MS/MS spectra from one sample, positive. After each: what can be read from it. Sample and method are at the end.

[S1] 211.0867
117.054 | 48 / 131.864 | 71 / 141.060 | 61 / 143.061 | 96 (C9H7N2+ (C4H4O lost)) / 145.071 | 65
167.061 | 42 (C11H7N2+ (C2H4O lost)) / 168.068 | 999 / 169.071 | 249 / 181.078 | 108 / 182.086 | 40
183.060 | 75 / 183.091 | 253 (C12H11N2+ (CO lost)) / 184.091 | 104 / 196.063 | 260 / 197.066 | 109
201.060 | 55 / 211.088 | 164 (precursor)
Annotation: Tentative composition C13H11N2O+. The call may need more than this one scan. Confidence 0.66. Retention time: 0.8 min.
Structure candidates for C13H10N2O [M+H]+, most likely first: Pyocyanin, C[n+]1c2ccccc2nc2c([O-])cccc21 56% | something else 44%

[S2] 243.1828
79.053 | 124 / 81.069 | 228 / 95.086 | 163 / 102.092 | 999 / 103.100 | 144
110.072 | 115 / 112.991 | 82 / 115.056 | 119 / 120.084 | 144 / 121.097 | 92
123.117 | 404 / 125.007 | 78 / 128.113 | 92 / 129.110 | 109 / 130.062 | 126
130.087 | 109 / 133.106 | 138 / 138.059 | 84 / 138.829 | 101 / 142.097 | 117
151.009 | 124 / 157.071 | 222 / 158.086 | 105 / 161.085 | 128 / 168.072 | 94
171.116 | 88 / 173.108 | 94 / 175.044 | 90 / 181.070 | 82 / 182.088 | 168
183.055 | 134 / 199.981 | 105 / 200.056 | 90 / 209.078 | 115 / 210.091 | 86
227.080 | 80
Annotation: Small ions: 130.087 C6H12NO2+, 123.117 C9H15+, 95.086 C7H11+. Retention time: 2.9 min.

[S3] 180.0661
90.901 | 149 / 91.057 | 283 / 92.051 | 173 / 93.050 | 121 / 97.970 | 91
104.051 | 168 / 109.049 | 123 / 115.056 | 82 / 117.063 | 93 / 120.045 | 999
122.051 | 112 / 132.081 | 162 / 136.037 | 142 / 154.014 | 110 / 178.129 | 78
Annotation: Ion C9H10NO3+, likely [M+H]+ of C9H9NO3; structure open. Retention time: 3.5 min.

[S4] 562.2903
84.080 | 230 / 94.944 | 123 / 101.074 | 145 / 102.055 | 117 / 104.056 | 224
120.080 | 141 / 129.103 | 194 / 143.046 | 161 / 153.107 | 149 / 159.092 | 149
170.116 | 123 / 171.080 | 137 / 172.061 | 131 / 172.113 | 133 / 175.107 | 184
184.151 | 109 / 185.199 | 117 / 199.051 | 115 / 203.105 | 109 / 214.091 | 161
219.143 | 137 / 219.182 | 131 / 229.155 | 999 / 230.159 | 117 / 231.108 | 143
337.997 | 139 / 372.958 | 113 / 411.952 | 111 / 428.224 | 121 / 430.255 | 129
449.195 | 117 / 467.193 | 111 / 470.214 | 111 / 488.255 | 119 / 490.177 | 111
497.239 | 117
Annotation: Small ions: 172.113 C12H14N+, 102.055 C4H8NO2+, 84.080 C5H10N+. Often a marker: 84.080 (lysine or pipecolate immonium); isomers are possible. Retention time: 3.5 min.

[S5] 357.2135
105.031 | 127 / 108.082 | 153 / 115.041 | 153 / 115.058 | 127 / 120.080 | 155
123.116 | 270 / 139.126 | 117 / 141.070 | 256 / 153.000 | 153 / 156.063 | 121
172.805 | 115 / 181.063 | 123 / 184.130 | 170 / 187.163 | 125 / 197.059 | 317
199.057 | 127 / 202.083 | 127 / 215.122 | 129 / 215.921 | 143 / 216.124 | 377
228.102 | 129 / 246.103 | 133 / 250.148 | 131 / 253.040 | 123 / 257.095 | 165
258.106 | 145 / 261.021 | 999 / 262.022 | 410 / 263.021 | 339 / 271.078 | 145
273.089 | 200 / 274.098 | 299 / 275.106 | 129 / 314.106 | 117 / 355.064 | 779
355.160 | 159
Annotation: Small ions: 141.070 C11H9+, 108.082 C7H10N+. Retention time: 3.7 min.

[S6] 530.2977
86.101 | 70 / 112.053 | 71 / 120.081 | 149 (C8H10N+) / 127.087 | 420 (C6H11N2O+) / 130.087 | 71 (C6H12NO2+)
136.074 | 73 / 144.125 | 75 (C5H14N5+) / 146.098 | 64 / 151.990 | 76 / 155.082 | 500 (C7H11N2O2+)
156.081 | 139 (C11H10N+) / 159.088 | 67 (C5H11N4O2+) / 164.108 | 67 (C10H14NO+) / 165.049 | 68 / 172.025 | 71
183.148 | 108 (C10H19N2O+) / 205.104 | 64 / 211.149 | 71 (C16H19+) / 218.135 | 68 / 225.146 | 86 (C8H21N2O5+)
229.154 | 999 (C11H21N2O3+) / 230.156 | 110 / 237.137 | 131 (C16H17N2+) / 245.138 | 65 / 252.137 | 65
279.179 | 67 / 284.138 | 84 (C16H18N3O2+) / 308.194 | 67 / 325.230 | 72 (C21H29N2O+) / 326.784 | 69
339.061 | 67 / 350.143 | 64 / 372.231 | 69 / 372.931 | 70 / 421.097 | 73
484.243 | 70 (C26H34N3O6+ (CH6N2 lost))
Annotation: Tentative composition C27H40N5O6+. A better scan would help confirm this. Confidence 0.82. Retention time: 4.0 min.
Structure candidates for C27H39N5O6 [M+H]+, most likely first: CCC(C)C(NC(=O)C1CCCN1C(=O)C(Cc1ccccc1)NC(=O)C1CCCN1C(=O)CN)C(=O)O 10% | CC(C)CC(NC(=O)C1CCCN1C(=O)C(Cc1ccccc1)NC(=O)C1CCCN1C(=O)CN)C(=O)O 5% | something else 85%

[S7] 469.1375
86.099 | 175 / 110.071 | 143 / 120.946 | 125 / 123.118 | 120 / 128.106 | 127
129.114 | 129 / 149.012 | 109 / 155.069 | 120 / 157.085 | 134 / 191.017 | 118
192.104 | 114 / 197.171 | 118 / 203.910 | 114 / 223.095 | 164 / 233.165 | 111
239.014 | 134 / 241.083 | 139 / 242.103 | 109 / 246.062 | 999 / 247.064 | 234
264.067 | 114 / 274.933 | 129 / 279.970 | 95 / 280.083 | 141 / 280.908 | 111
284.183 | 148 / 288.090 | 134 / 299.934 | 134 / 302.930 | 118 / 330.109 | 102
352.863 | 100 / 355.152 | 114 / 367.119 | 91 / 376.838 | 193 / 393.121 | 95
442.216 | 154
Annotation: Formula candidates: C19H25N4O8S+ (72% of fragment height). Small ions: 123.118 C9H15+. Retention time: 4.3 min.

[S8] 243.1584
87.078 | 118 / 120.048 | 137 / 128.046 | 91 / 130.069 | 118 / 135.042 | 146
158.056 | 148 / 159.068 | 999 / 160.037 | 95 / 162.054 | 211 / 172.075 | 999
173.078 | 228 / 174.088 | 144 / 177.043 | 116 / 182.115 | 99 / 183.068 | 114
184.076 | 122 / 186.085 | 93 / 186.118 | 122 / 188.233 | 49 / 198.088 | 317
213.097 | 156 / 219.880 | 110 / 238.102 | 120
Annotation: Tentative composition C16H20NO+. What was isolated is the M+1 isotope of that ion. Retention time: 5.0 min.

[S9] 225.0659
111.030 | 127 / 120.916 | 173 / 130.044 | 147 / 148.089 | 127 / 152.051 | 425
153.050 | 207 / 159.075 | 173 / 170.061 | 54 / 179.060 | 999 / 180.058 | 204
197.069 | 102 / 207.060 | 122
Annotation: Composition C13H9N2O2+; not identified further. A better scan would help confirm this. Retention time: 5.1 min.

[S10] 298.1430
93.071 | 81 (C7H9+) / 108.877 | 71 / 110.100 | 78 / 115.078 | 86 / 117.071 | 95
119.087 | 74 (C9H11+) / 123.118 | 113 (C9H15+) / 135.121 | 86 / 144.041 | 110 / 146.062 | 69
149.095 | 72 (C10H13O+) / 162.057 | 71 / 162.083 | 93 / 171.067 | 81 / 183.071 | 89
183.922 | 92 / 184.081 | 108 / 190.052 | 98 (C10H8NO3+) / 196.070 | 131 / 200.099 | 102
202.107 | 154 / 206.059 | 81 / 207.064 | 84 / 223.062 | 217 / 224.029 | 71
224.070 | 999 (C14H10NO2+ (C4H10O lost)) / 224.258 | 75 / 225.074 | 252 / 226.077 | 77 / 226.100 | 84
238.093 | 80 / 239.091 | 86 / 239.125 | 81 / 246.846 | 84 / 250.083 | 72
281.149 | 78
Annotation: Ion C18H20NO3+, likely [M+H]+ of C18H19NO3; structure open. Confidence 0.78. Retention time: 5.7 min.

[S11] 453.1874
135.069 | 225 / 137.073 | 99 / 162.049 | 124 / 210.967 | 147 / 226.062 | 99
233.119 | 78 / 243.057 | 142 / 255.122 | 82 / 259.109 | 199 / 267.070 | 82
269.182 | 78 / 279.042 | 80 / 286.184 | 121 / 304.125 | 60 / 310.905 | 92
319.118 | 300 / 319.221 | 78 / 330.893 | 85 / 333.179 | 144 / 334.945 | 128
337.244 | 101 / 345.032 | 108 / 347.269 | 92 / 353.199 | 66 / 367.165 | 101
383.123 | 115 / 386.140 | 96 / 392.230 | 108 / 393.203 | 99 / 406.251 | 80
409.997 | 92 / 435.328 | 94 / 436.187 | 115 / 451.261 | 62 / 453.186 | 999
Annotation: Tentative composition C24H30NaO7+. Another ion of the same compound would help confirm this. Retention time: 5.8 min.

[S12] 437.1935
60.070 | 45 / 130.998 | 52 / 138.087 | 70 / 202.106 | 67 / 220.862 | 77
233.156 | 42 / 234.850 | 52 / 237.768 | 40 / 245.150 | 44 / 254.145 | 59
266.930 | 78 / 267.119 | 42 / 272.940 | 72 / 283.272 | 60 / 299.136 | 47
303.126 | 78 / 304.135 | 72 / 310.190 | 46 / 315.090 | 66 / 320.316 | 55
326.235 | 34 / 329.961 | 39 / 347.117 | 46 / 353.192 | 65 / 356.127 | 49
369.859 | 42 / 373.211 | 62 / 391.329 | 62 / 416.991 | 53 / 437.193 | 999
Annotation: Tentative composition C24H30NaO6+. A better scan would help confirm this. Retention time: 6.1 min.

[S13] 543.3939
218.958 | 22 / 270.186 | 196 (C18H24NO+) / 271.185 | 100 / 271.235 | 20 / 272.200 | 999 (C18H26NO+)
273.204 | 189 / 274.207 | 64
Annotation: Tentative composition C36H51N2O2+. A better scan would help confirm this. Confidence 0.81. Retention time: 6.3 min.

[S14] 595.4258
67.918 | 88 / 73.995 | 71 / 160.077 | 121 (C10H10NO+) / 173.951 | 88 / 184.068 | 87
214.129 | 102 / 222.158 | 76 / 227.068 | 100 / 241.019 | 80 / 278.183 | 61
282.276 | 85 / 294.184 | 206 (C20H24NO+) / 296.199 | 67 (C20H26NO+) / 298.137 | 111 / 298.216 | 999 (C20H28NO+)
298.258 | 93 / 299.220 | 274 / 301.192 | 66 (C18H25N2O2+) / 309.169 | 95 / 311.305 | 113 (C19H39N2O+)
313.275 | 73 / 321.274 | 71 / 322.276 | 140 (C20H36NO2+) / 323.276 | 95 (C24H35+) / 359.236 | 97 (C26H31O+)
365.270 | 85 / 388.221 | 80 / 395.288 | 64 / 408.064 | 90 / 414.162 | 76
417.653 | 81 / 430.279 | 80 / 433.903 | 78 / 501.250 | 62 / 507.008 | 74
593.403 | 66
Annotation: Tentative composition C40H55N2O2+. A better scan would help confirm this. Confidence 0.79. Retention time: 6.6 min.

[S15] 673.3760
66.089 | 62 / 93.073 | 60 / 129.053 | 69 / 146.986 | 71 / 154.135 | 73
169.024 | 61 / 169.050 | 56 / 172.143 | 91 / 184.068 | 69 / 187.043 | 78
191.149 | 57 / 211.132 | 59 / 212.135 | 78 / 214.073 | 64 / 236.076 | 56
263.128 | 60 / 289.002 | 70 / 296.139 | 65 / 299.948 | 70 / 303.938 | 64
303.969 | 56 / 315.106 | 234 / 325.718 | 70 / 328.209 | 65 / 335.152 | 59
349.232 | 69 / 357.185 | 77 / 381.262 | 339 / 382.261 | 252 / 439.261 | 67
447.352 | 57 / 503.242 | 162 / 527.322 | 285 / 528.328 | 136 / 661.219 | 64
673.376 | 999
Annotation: Tentative composition C32H58NaO13+. Retention time: 6.8 min.

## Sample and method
Source given for the study: Homo sapiens
MS platform: maXis
Preparation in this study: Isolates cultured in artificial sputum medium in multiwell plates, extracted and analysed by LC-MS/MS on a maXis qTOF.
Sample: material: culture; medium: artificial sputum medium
Dataset: CF Strains ASM Media
